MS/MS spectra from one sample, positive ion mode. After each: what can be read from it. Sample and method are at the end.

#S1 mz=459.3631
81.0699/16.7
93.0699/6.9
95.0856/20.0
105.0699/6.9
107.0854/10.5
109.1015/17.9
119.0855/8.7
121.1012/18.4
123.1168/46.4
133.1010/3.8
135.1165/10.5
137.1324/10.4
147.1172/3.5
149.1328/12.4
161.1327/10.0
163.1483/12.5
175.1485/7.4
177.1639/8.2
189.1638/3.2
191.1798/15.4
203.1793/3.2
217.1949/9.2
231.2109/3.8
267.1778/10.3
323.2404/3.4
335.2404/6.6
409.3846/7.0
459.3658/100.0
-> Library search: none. Formula candidates: C33H47O+ (92% of fragment height); C30H51OS+ (100% of fragment height). If C33H47O+: fragments: 231.2109 C17H27+, 217.1949 C16H25+, 203.1793 C15H23+, 191.1798 C14H23+, 189.1638 C14H21+, 177.1639 C13H21+, 175.1485 C13H19+, 163.1483 C12H19+, 161.1327 C12H17+, 149.1328 C11H17+, 147.1172 C11H15+, 137.1324 C10H17+, 135.1165 C10H15+, 133.1010 C10H13+, 123.1168 C9H15+, 119.0855 C9H11+, 109.1015 C8H13+, 107.0854 C8H11+, 105.0699 C8H9+, 95.0856 C7H11+, 93.0699 C7H9+, 81.0699 C6H9+. tR 366 s.

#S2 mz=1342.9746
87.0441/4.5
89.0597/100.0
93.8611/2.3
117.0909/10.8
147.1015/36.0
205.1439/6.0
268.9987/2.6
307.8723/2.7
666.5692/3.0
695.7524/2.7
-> A weak lead: CL 62:0, C71H138O17P2, [M+NH4]+. tR 344 s.
Peak assignments: 87.0441: C4H7O2+ | 117.0909: C6H13O2+ | 147.1015: C7H15O3+ | 205.1439: C10H21O4+

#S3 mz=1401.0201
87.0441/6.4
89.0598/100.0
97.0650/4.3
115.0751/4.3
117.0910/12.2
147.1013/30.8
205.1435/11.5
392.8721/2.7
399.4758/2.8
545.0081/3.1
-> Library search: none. No formula scored well. Fragments with one fitting formula: 89.0598 C4H9O2+, 87.0441 C4H7O2+. Possible markers: 89.0598 (polyethylene glycol unit). tR 349 s.

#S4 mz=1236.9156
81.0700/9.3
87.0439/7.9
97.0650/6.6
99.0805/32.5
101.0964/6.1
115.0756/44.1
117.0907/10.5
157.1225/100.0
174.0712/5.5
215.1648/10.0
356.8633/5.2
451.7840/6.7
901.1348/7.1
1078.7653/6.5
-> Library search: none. No formula scored well. Fragments with one fitting formula: 101.0964 C6H13O+, 87.0439 C4H7O2+, 81.0700 C6H9+. tR 366 s.

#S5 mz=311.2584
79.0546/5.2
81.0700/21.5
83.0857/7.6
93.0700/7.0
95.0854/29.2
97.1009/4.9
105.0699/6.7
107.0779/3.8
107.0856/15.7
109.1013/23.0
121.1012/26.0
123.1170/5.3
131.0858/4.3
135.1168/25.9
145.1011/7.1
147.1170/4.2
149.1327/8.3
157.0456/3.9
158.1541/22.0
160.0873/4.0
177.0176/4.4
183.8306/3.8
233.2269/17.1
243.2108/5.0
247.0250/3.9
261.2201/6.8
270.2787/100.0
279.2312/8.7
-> The ion is C19H35O3+. tR 339 s.
Peak assignments: 79.0546: C6H7+ | 81.0700: C6H9+ | 83.0857: C6H11+ | 93.0700: C7H9+ | 95.0854: C7H11+ | 97.1009: C7H13+ | 105.0699: C8H9+ | 107.0856: C8H11+ | 109.1013: C8H13+ | 123.1170: C9H15+ | 131.0858: C10H11+ | 135.1168: C10H15+ | 145.1011: C11H13+ | 147.1170: C11H15+ | 149.1327: C11H17+ | 233.2269: C17H29+ (C2H6O3 lost) | 243.2108: C18H27+ (CH8O3 lost) | 261.2201: C18H29O+ (CH6O2 lost) | 279.2312: C18H31O2+ (CH4O lost)

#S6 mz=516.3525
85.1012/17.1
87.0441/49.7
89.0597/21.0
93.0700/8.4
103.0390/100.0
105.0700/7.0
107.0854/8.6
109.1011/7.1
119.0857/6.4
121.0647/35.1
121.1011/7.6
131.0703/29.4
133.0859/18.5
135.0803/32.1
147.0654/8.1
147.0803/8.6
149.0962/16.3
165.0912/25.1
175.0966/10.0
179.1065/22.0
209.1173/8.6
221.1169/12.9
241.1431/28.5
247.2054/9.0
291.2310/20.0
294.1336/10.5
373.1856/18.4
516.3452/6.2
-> Tentatively CCCCCCCCCc1ccc(OCCOCCOCCOCCOCCOCC(=O)O)cc1 or a related isomer (C27H46O8, [M+NH4]+). tR 323 s.
Chance of each structure for C27H46O8 [M+NH4]+: 0.42 CCCCCCCCCc1ccc(OCCOCCOCCOCCOCCOCC(=O)O)cc1 | 0.08 CCC(C)CCC(CC)c1ccc(OCCOCCOCCOCCOCCOCC(=O)O)cc1 | 0.50 none of these
Peak assignments: 85.1012: C6H13+ | 87.0441: C4H7O2+ | 93.0700: C7H9+ | 103.0390: C4H7O3+ | 105.0700: C8H9+ | 107.0854: C8H11+ | 109.1011: C8H13+ | 119.0857: C9H11+ | 121.0647: C8H9O+ | 131.0703: C6H11O3+ | 135.0803: C9H11O+ | 147.0654: C6H11O4+ | 147.0803: C10H11O+ | 149.0962: C10H13O+ | 165.0912: C10H13O2+ | 175.0966: C8H15O4+ | 179.1065: C11H15O2+ | 209.1173: C12H17O3+ | 221.1169: C13H17O3+ | 241.1431: C13H21O4+ | 247.2054: C17H27O+ | 291.2310: C19H31O2+ | 373.1856: C18H29O8+

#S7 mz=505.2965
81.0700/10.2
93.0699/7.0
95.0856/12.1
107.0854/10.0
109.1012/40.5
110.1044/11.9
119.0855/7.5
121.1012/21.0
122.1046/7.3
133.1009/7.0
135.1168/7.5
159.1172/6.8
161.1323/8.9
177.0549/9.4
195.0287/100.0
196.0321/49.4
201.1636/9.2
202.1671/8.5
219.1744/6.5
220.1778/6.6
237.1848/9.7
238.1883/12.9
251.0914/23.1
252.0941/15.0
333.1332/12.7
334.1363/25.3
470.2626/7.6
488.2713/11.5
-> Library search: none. No formula scored well. Precursor loses NH3 to 488.2713. Fragments with one fitting formula: 161.1323 C12H17+, 159.1172 C12H15+, 135.1168 C10H15+, 133.1009 C10H13+, 119.0855 C9H11+, 109.1012 C8H13+, 107.0854 C8H11+, 95.0856 C7H11+, 93.0699 C7H9+, 81.0700 C6H9+. tR 325 s.

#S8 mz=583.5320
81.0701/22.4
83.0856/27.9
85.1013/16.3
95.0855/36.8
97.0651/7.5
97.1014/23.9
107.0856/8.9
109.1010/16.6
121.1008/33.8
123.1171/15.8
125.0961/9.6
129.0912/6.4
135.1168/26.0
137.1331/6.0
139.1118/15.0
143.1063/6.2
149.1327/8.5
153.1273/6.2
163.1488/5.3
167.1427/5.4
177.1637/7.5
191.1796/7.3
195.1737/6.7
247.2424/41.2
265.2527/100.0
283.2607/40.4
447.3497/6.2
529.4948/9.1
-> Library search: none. No formula scored well. Fragments with one fitting formula: 163.1488 C12H19+, 149.1327 C11H17+, 137.1331 C10H17+, 135.1168 C10H15+, 123.1171 C9H15+, 109.1010 C8H13+, 107.0856 C8H11+, 97.1014 C7H13+, 97.0651 C6H9O+, 95.0855 C7H11+, 85.1013 C6H13+, 83.0856 C6H11+, 81.0701 C6H9+. tR 423 s.

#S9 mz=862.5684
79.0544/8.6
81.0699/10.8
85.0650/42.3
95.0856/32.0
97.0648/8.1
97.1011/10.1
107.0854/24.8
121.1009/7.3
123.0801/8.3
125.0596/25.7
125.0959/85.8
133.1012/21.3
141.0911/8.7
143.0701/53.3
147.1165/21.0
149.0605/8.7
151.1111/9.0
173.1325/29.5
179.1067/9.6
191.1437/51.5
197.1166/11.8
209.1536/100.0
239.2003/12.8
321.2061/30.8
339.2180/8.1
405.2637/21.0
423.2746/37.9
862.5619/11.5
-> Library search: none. No formula scored well. Fragments with one fitting formula: 173.1325 C13H17+, 147.1165 C11H15+, 133.1012 C10H13+, 107.0854 C8H11+, 97.1011 C7H13+, 95.0856 C7H11+, 81.0699 C6H9+, 79.0544 C6H7+. tR 354 s.

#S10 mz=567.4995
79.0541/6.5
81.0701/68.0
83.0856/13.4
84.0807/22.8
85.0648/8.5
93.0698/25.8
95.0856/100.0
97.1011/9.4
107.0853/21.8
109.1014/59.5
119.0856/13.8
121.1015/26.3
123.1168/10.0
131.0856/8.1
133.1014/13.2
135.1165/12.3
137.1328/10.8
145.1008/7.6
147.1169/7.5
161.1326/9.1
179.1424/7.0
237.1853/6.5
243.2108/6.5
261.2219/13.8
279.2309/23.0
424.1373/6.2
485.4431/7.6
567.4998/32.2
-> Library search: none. No formula scored well. Fragments with one fitting formula: 161.1326 C12H17+, 147.1169 C11H15+, 145.1008 C11H13+, 137.1328 C10H17+, 135.1165 C10H15+, 133.1014 C10H13+, 131.0856 C10H11+, 123.1168 C9H15+, 119.0856 C9H11+, 109.1014 C8H13+, 107.0853 C8H11+, 97.1011 C7H13+, 95.0856 C7H11+, 93.0698 C7H9+, 84.0807 C5H10N+, 83.0856 C6H11+, 81.0701 C6H9+, 79.0541 C6H7+. Possible markers: 84.0807 (lysine or pipecolate immonium). tR 378 s.

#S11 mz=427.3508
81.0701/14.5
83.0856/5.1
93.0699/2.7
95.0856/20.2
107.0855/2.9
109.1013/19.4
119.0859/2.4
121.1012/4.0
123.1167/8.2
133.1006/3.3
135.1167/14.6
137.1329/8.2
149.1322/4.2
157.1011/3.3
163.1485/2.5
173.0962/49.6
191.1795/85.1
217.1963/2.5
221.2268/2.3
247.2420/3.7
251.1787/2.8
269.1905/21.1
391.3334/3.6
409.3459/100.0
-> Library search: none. No formula scored well. Fragments with one fitting formula: 137.1329 C10H17+, 135.1167 C10H15+, 123.1167 C9H15+, 109.1013 C8H13+, 95.0856 C7H11+, 83.0856 C6H11+, 81.0701 C6H9+. tR 378 s.

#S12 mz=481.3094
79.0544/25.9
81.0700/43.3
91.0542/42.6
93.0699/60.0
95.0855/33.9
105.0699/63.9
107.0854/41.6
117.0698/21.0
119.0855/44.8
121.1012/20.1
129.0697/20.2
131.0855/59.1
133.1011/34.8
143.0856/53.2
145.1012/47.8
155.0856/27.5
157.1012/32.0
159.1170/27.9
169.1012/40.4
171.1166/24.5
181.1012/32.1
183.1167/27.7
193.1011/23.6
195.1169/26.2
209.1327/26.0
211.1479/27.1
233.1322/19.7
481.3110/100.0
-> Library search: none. Formula candidates: C34H41O2+ (100% of fragment height). Fragments with one fitting formula: 171.1166 C13H15+, 169.1012 C13H13+, 159.1170 C12H15+, 157.1012 C12H13+, 155.0856 C12H11+, 145.1012 C11H13+, 143.0856 C11H11+, 133.1011 C10H13+, 131.0855 C10H11+, 129.0697 C10H9+, 119.0855 C9H11+, 117.0698 C9H9+, 107.0854 C8H11+, 105.0699 C8H9+, 95.0855 C7H11+, 93.0699 C7H9+, 91.0542 C7H7+, 81.0700 C6H9+, 79.0544 C6H7+. Possible markers: 91.0542 (benzyl or tropylium). tR 328 s.

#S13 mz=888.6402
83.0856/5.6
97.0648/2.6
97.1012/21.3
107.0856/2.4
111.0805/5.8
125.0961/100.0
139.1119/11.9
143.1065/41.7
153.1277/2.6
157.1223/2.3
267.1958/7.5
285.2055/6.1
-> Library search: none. No formula scored well. Fragments with one fitting formula: 97.1012 C7H13+, 83.0856 C6H11+. tR 383 s.

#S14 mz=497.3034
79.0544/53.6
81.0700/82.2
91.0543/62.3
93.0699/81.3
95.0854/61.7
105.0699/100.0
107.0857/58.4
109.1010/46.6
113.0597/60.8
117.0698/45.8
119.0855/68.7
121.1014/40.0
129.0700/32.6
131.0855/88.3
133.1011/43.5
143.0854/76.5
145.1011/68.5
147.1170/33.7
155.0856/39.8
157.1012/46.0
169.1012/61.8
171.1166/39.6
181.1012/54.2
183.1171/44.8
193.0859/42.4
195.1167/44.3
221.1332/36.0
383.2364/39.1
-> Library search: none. Formula candidates: C27H46O6P+ (100% of fragment height); C34H41O3+ (100% of fragment height). Fragments with one fitting formula: 171.1166 C13H15+, 169.1012 C13H13+, 157.1012 C12H13+, 155.0856 C12H11+, 147.1170 C11H15+, 145.1011 C11H13+, 143.0854 C11H11+, 133.1011 C10H13+, 131.0855 C10H11+, 129.0700 C10H9+, 119.0855 C9H11+, 117.0698 C9H9+, 109.1010 C8H13+, 107.0857 C8H11+, 105.0699 C8H9+, 95.0854 C7H11+, 93.0699 C7H9+, 91.0543 C7H7+, 81.0700 C6H9+, 79.0544 C6H7+. Possible markers: 91.0543 (benzyl or tropylium). tR 334 s.

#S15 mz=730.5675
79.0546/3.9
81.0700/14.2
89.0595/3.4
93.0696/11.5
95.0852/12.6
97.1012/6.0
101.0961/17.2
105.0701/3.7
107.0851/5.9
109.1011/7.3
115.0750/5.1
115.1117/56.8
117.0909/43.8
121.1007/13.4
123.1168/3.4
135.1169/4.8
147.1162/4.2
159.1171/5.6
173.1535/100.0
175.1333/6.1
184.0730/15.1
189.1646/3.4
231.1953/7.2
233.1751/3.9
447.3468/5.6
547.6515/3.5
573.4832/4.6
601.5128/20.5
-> Best ion formula, uncertain: C37H80NO12+. tR 336 s.
Peak assignments: 81.0700: C6H9+ | 93.0696: C7H9+ | 95.0852: C7H11+ | 97.1012: C7H13+ | 101.0961: C6H13O+ | 107.0851: C8H11+ | 109.1011: C8H13+ | 115.0750: C6H11O2+ | 115.1117: C7H15O+ | 117.0909: C6H13O2+ | 135.1169: C10H15+ | 147.1162: C11H15+ | 159.1171: C12H15+ | 173.1535: C10H21O2+ | 175.1333: C9H19O3+ | 184.0730: C9H12O4+• | 231.1953: C13H27O3+

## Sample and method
Organisms in the study include: Pseudomonas, Bacillus, Melon
Acquired on: Q Exactive
Sample metadata: treatment: uninoculated control; material: soil
Title: bacterized plants
Keywords: Bacterized plants
